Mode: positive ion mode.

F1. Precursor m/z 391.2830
m/z 149.0235; i 1000; ion C8H5O3+
m/z 184.0719; i 154
m/z 150.0480; i 134
m/z 222.1063; i 123
m/z 151.0714; i 118
m/z 389.2493; i 118
m/z 145.0463; i 112
m/z 264.2675; i 110
m/z 298.0106; i 108
m/z 135.0842; i 105
Interpretation: Likely formula C24H38O4 ([M+H]+, ion C24H39O4+). Class: Benzene and substituted derivatives. A better scan would help confirm this. Estimated probability 0.82. tR 9.7 min.

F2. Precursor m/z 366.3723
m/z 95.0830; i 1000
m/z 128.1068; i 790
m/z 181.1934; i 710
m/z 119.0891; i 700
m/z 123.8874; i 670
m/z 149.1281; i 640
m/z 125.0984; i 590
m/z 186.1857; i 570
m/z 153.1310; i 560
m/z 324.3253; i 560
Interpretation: Best ion formula, uncertain: C24H48NO+. A better scan would help confirm this. Some main peaks are unassigned, so the spectrum may be mixed. tR 10.7 min.

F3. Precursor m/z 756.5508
m/z 184.0719; i 1000; ion C5H15NO4P+
m/z 87.0417; i 148
m/z 146.9811; i 112
m/z 573.4858; i 112; ion C37H65O4+
m/z 405.4838; i 111
m/z 697.4767; i 106; ion C39H70O8P+ loss of C3H9N
m/z 551.5118; i 101
m/z 756.5532; i 91; ion C42H79NO8P+ precursor
m/z 117.0931; i 85
m/z 239.2349; i 84
Interpretation: Likely formula C42H78NO8P ([M+H]+, ion C42H79NO8P+). Class: Glycerophospholipids. Estimated probability 0.75. tR 10.1 min.

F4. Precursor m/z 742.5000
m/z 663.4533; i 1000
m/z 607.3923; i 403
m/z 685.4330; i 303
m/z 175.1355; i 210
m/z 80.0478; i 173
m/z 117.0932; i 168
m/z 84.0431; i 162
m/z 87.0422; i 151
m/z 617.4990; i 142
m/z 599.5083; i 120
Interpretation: Ranked ion formulas (unconfirmed): C38H74NNaO9P+ 0.11. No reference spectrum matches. tR 13.0 min.

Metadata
Source given for the study: Homo sapiens
Acquired on: maXis
Study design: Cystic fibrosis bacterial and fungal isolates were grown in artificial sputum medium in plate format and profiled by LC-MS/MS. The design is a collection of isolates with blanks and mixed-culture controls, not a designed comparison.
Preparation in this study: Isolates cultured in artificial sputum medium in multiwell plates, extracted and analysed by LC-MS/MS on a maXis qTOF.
Medium: artificial sputum medium
Material: culture
Title: CF Strains ASM Media
Keywords: Cystic Fibrosis, isolates, pathogen
MassIVE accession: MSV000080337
